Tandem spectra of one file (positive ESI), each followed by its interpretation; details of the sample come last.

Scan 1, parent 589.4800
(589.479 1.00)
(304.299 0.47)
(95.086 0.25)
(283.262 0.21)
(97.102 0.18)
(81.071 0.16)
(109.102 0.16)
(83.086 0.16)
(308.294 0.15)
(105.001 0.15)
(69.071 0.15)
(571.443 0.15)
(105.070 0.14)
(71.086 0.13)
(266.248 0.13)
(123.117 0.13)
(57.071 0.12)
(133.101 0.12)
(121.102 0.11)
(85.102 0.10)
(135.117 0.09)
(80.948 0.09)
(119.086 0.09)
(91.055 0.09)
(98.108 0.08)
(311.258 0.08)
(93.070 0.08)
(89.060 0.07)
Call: Best ion formula, uncertain: C35H66NaO5+. Elutes at 515 s.
Peak formulas, by exact mass: 57.071 = C4H9+ | 69.071 = C5H9+ | 71.086 = C5H11+ | 81.071 = C6H9+ | 83.086 = C6H11+ | 85.102 = C6H13+ | 91.055 = C7H7+ | 93.070 = C7H9+ | 95.086 = C7H11+ | 97.102 = C7H13+ | 105.070 = C8H9+ | 109.102 = C8H13+ | 119.086 = C9H11+ | 121.102 = C9H13+ | 133.101 = C10H13+ | 135.117 = C10H15+ | 589.479 = precursor

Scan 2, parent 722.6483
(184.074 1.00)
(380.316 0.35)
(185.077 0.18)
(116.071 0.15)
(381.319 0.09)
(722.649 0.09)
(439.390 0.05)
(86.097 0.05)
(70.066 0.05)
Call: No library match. No confident formula. By mass alone: 116.071 C5H10NO2+, 86.097 C5H12N+. Elutes at 515 s.

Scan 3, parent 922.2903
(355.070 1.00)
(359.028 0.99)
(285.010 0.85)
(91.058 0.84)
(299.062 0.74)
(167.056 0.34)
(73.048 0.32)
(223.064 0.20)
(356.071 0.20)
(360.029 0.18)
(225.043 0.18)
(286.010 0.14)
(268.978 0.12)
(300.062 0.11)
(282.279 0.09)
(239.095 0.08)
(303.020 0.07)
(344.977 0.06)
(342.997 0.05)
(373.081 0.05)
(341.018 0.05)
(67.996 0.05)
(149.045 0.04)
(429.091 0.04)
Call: Reads as siloxane background ion. Elutes at 515 s.

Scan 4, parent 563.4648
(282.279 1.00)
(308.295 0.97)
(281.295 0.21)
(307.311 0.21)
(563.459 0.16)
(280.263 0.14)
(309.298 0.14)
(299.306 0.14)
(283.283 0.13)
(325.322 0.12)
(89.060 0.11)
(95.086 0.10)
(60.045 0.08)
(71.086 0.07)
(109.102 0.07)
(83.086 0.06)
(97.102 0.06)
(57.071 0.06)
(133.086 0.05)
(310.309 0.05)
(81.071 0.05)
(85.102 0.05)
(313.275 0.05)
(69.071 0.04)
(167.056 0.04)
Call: Best ion formula, uncertain: C33H64NaO5+. This scan alone may not settle the call. Some main peaks are unassigned, so the spectrum may be mixed. Elutes at 517 s.

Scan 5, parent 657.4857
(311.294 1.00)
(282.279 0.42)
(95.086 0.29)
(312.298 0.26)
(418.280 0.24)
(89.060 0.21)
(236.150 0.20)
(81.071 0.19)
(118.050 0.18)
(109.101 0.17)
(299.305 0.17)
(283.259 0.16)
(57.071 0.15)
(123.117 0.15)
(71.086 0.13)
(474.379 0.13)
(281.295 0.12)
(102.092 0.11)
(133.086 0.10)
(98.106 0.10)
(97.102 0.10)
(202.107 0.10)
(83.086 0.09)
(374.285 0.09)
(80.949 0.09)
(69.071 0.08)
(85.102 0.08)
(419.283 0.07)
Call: Best ion formula, uncertain: C39H70KO5+. Elutes at 518 s.
Peak formulas, by exact mass: 57.071 = C4H9+ | 69.071 = C5H9+ | 71.086 = C5H11+ | 81.071 = C6H9+ | 83.086 = C6H11+ | 85.102 = C6H13+ | 95.086 = C7H11+ | 97.102 = C7H13+ | 109.101 = C8H13+ | 311.294 = C20H39O2+

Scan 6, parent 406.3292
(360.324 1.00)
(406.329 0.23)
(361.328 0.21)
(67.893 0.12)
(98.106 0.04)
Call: Best ion formula, uncertain: C23H45NNaO3+. This scan alone may not settle the call. Elutes at 518 s.
Peak formulas, by exact mass: 360.324 = C22H43NNaO+ | 406.329 = precursor

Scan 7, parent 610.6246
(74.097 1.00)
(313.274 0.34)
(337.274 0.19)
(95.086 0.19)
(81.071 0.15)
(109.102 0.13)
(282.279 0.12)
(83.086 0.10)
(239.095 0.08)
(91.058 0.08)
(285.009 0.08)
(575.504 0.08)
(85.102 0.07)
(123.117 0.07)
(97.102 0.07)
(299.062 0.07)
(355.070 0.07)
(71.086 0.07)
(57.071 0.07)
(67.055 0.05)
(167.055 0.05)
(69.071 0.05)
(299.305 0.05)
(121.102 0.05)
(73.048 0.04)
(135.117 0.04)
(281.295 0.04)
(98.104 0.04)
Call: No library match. Formula candidates: C38H80N3O2+ 0.31. By mass alone: 109.102 C8H13+, 97.102 C7H13+, 95.086 C7H11+, 85.102 C6H13+, 83.086 C6H11+, 81.071 C6H9+, 74.097 C4H12N+, 71.086 C5H11+, 67.055 C5H7+, 57.071 C4H9+. Elutes at 518 s.

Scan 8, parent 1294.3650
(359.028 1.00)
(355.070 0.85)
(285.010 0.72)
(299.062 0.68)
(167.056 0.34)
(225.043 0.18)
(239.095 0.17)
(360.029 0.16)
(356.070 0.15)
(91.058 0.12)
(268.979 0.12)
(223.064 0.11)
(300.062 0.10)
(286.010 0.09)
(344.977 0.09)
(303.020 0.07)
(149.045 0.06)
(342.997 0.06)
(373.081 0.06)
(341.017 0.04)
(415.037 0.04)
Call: Reads as siloxane background ion. Elutes at 518 s.

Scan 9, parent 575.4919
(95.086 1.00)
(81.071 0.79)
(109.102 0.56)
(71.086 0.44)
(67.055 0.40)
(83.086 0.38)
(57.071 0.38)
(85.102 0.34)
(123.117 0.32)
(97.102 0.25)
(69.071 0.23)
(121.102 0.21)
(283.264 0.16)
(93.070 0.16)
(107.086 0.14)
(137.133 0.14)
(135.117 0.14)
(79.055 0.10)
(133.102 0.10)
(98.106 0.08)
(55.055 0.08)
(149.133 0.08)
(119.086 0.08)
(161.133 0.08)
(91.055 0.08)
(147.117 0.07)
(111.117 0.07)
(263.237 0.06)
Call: Best ion formula, uncertain: C34H68KN2O2+. Another ion of the same compound would help confirm this. Elutes at 518 s.
Peak formulas, by exact mass: 55.055 = C4H7+ | 57.071 = C4H9+ | 67.055 = C5H7+ | 69.071 = C5H9+ | 71.086 = C5H11+ | 79.055 = C6H7+ | 81.071 = C6H9+ | 83.086 = C6H11+ | 85.102 = C6H13+ | 91.055 = C7H7+ | 93.070 = C7H9+ | 95.086 = C7H11+ | 97.102 = C7H13+ | 107.086 = C8H11+ | 109.102 = C8H13+ | 111.117 = C8H15+ | 119.086 = C9H11+ | 121.102 = C9H13+ | 133.102 = C10H13+ | 135.117 = C10H15+ | 137.133 = C10H17+ | 147.117 = C11H15+ | 149.133 = C11H17+ | 161.133 = C12H17+ | 263.237 = C18H31O+ | 283.264 = C18H35O2+

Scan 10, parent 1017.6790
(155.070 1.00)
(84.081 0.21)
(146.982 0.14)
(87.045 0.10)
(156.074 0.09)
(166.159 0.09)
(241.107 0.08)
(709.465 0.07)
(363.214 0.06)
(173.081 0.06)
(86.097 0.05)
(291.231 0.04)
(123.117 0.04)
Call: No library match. No confident formula. By mass alone: 166.159 C11H20N+, 87.045 C4H7O2+, 86.097 C5H12N+, 84.081 C5H10N+. Often a marker: 84.081 (lysine or pipecolate immonium); isomers are possible. Elutes at 519 s.

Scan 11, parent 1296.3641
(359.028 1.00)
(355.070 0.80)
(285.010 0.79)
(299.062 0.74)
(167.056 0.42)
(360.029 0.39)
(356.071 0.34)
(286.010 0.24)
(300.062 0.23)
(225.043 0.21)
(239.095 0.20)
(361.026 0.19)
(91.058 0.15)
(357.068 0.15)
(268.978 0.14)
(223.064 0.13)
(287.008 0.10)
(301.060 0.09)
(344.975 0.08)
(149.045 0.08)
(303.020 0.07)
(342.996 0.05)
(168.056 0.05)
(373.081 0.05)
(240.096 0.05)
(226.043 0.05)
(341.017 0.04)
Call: Reads as siloxane background ion. Elutes at 519 s.

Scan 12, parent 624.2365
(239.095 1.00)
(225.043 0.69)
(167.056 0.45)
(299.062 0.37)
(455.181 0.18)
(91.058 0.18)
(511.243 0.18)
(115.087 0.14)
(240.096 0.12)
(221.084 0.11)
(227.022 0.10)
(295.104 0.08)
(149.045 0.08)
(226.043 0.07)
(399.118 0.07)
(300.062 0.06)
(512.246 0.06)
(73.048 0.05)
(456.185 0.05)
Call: Reads as siloxane background ion. Elutes at 519 s.

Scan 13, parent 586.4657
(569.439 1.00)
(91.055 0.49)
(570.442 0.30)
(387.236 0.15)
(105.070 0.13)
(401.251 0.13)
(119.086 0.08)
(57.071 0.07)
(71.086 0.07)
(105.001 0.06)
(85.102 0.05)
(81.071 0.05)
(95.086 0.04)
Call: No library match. No confident formula. Precursor loses NH3 to 569.439. By mass alone: 119.086 C9H11+, 105.070 C8H9+, 91.055 C7H7+, 71.086 C5H11+, 57.071 C4H9+. Often a marker: 91.055 (benzyl or tropylium); isomers are possible. Elutes at 520 s.

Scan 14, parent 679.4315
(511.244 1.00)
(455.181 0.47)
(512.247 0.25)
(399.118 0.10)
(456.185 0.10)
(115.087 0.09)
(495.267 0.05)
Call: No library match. Formula candidates: C40H59N2O7+ 0.15. By mass alone: 115.087 C5H11N2O+. Elutes at 520 s.

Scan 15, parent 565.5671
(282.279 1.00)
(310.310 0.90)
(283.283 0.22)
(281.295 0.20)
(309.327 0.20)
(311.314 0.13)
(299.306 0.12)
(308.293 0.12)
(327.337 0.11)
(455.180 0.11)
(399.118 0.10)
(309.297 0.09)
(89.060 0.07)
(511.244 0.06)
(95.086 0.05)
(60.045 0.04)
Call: Likely N-[2-(hexadecanoylamino)ethyl]octadecanamide, CCCCCCCCCCCCCCCCCC(=O)NCCNC(=O)CCCCCCCCCCCCCCC or a close isomer (C36H72N2O2, [M+H]+). Elutes at 520 s.
Peak formulas, by exact mass: 60.045 = C2H6NO+ | 95.086 = C7H11+ | 281.295 = C18H37N2+ | 282.279 = C18H36NO+ | 299.306 = C18H39N2O+ | 309.327 = C20H41N2+ | 310.310 = C20H40NO+ | 327.337 = C20H43N2O+
Candidates for C36H72N2O2 [M+H]+, with the chance of each: 71% N-[2-(hexadecanoylamino)ethyl]octadecanamide, CCCCCCCCCCCCCCCCCC(=O)NCCNC(=O)CCCCCCCCCCCCCCC | 29% other

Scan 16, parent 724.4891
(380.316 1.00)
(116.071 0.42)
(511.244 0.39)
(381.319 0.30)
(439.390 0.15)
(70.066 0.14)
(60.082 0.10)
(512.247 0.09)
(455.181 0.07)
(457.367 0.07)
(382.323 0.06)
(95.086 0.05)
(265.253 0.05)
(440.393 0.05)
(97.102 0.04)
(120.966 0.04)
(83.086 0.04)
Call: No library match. No confident formula. By mass alone: 116.071 C5H10NO2+, 95.086 C7H11+, 70.066 C4H8N+, 60.082 C3H10N+. Elutes at 520 s.

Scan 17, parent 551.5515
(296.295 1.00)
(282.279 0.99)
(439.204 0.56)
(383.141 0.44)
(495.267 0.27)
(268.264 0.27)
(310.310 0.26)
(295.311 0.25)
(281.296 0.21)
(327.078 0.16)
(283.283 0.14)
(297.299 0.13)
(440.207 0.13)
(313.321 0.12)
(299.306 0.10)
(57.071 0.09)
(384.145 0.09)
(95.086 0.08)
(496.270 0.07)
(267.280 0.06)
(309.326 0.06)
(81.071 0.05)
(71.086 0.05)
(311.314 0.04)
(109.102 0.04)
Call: Best ion formula, uncertain: C35H71N2O2+. Elutes at 521 s.
Peak formulas, by exact mass: 57.071 = C4H9+ | 71.086 = C5H11+ | 81.071 = C6H9+ | 95.086 = C7H11+ | 109.102 = C8H13+ | 267.280 = C17H35N2+ | 268.264 = C17H34NO+ | 281.296 = C18H37N2+ | 282.279 = C18H36NO+ | 295.311 = C19H39N2+ | 296.295 = C19H38NO+ | 299.306 = C18H39N2O+ | 309.326 = C20H41N2+ | 310.310 = C20H40NO+ | 313.321 = C19H41N2O+
Candidates for C35H70N2O2 [M+H]+, with the chance of each: 10% N-[2-(hexadecanoylamino)ethyl]heptadecanamide, CCCCCCCCCCCCCCCCC(=O)NCCNC(=O)CCCCCCCCCCCCCCC | 4% N-[(hexadecanoylamino)methyl]octadecanamide, CCCCCCCCCCCCCCCCCC(=O)NCNC(=O)CCCCCCCCCCCCCCC | 86% other

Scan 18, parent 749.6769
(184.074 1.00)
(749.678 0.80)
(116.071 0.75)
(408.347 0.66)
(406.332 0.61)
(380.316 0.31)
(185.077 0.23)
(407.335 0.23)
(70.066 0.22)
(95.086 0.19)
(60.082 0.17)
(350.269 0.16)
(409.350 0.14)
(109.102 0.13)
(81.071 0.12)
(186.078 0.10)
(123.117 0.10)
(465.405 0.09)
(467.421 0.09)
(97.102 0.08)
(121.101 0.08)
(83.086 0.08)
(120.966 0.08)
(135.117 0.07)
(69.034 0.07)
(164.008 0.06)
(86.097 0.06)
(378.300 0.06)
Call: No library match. No confident formula. By mass alone: 135.117 C10H15+, 121.101 C9H13+, 116.071 C5H10NO2+, 109.102 C8H13+, 97.102 C7H13+, 95.086 C7H11+, 86.097 C5H12N+, 83.086 C6H11+, 81.071 C6H9+, 70.066 C4H8N+, 69.034 C4H5O+, 60.082 C3H10N+. Often a marker: 70.066 (proline immonium); isomers are possible. Elutes at 521 s.

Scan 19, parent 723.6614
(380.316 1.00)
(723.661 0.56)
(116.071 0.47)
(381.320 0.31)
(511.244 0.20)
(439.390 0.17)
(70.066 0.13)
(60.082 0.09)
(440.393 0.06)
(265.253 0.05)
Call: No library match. No confident formula. By mass alone: 116.071 C5H10NO2+, 70.066 C4H8N+, 60.082 C3H10N+. Elutes at 521 s.

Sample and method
Species: Mus musculus
Instrument: Q Exactive Plus
Treatment: imidacloprid
Strain: Neuro-2a
Material: cells
Data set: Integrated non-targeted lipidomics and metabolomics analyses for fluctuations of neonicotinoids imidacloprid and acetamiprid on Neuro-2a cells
